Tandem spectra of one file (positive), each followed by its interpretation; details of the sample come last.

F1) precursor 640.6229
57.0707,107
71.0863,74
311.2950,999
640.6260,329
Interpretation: Candidate ion formulas, none certain: C40H82NO4+ 0.87. Assuming C40H82NO4+: fragments: 311.2950 C20H39O2+, 71.0863 C5H11+, 57.0707 C4H9+. Retention 5.1 min.

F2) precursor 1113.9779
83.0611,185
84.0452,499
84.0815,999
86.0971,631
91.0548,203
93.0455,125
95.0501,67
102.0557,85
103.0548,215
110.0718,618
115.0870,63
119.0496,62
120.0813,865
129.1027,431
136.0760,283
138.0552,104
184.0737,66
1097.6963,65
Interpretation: Fragments with one fitting formula: 120.0813 C8H10N+, 115.0870 C5H11N2O+, 110.0718 C5H8N3+, 103.0548 C8H7+, 102.0557 C4H8NO2+, 95.0501 C6H7O+, 93.0455 C5H5N2+, 91.0548 C7H7+, 86.0971 C5H12N+, 84.0815 C5H10N+, 84.0452 C4H6NO+, 83.0611 C4H7N2+. Possible markers: 120.0813 (phenylalanine immonium), 110.0718 (histidine immonium), 91.0548 (benzyl or tropylium). Retention 6.0 min.

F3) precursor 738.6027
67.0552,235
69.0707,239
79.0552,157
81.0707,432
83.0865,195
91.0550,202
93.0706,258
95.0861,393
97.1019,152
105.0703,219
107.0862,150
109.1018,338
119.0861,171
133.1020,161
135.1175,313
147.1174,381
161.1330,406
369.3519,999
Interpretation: The ion is C47H80NO5+. Class: Steroids and steroid derivatives. (p = 0.93). Retention 4.7 min.
Peak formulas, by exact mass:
  161.1330 C12H17+
  147.1174 C11H15+
  135.1175 C10H15+
  133.1020 C10H13+
  119.0861 C9H11+
  109.1018 C8H13+
  107.0862 C8H11+
  105.0703 C8H9+
  97.1019 C7H13+
  95.0861 C7H11+
  93.0706 C7H9+
  91.0550 C7H7+
  83.0865 C6H11+
  81.0707 C6H9+
  79.0552 C6H7+
  69.0707 C5H9+
  67.0552 C5H7+

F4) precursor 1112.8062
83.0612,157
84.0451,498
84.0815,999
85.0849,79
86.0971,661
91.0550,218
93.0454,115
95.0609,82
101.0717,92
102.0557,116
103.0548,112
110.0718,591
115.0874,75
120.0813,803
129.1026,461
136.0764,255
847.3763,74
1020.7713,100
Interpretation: Fragments with one fitting formula: 136.0764 C8H10NO+, 120.0813 C8H10N+, 115.0874 C5H11N2O+, 110.0718 C5H8N3+, 103.0548 C8H7+, 102.0557 C4H8NO2+, 101.0717 C4H9N2O+, 95.0609 C5H7N2+, 93.0454 C5H5N2+, 91.0550 C7H7+, 86.0971 C5H12N+, 84.0815 C5H10N+, 84.0451 C4H6NO+, 83.0612 C4H7N2+. Possible markers: 136.0764 (tyrosine immonium), 120.0813 (phenylalanine immonium), 110.0718 (histidine immonium). Retention 6.0 min.

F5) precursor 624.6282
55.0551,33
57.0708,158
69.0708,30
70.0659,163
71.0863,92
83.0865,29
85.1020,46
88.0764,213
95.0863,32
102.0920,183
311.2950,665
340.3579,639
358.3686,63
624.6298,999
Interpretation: Likely formula C40H81NO3 ([M+H]+, ion C40H82NO3+). Class: Fatty Acyls. (p = 0.70). Retention 4.8 min.
Peak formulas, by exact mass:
  624.6298 C40H82NO3+ precursor
  358.3686 C22H48NO2+
  340.3579 C22H46NO+
  311.2950 C20H39O2+
  102.0920 C5H12NO+
  95.0863 C7H11+
  88.0764 C4H10NO+
  85.1020 C6H13+
  83.0865 C6H11+
  71.0863 C5H11+
  70.0659 C4H8N+
  69.0708 C5H9+
  57.0708 C4H9+
  55.0551 C4H7+
Ranked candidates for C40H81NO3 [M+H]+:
  2-[2-hydroxyethyl(octadecyl)amino]ethyl octadecanoate, CCCCCCCCCCCCCCCCCCN(CCO)CCOC(=O)CCCCCCCCCCCCCCCCC, p=48%
  not listed, p=52%

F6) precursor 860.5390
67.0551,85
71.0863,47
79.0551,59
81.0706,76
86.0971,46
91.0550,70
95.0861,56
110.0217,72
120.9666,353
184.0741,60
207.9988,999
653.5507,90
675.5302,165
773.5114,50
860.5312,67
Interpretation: Likely the lipid PS 40:5 (C46H80NO10P, [M+Na]+). (p = 0.70). Retention 5.5 min.
Peak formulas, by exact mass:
  207.9988 C3H8NNaO6P+
  110.0217 C3H5NNaO2+
  95.0861 C7H11+
  91.0550 C7H7+
  86.0971 C5H12N+
  81.0706 C6H9+
  79.0551 C6H7+
  71.0863 C5H11+
  67.0551 C5H7+

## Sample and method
Sample origin: Mus musculus
Instrument: Q Exactive Plus
Extract: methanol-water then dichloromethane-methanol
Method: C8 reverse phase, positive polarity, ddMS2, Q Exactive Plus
Treatment: influenza A virus infection
Material: plasma
Latitude and longitude as deposited: 35.19 N, 97.44 W
Health: influenza
Dataset: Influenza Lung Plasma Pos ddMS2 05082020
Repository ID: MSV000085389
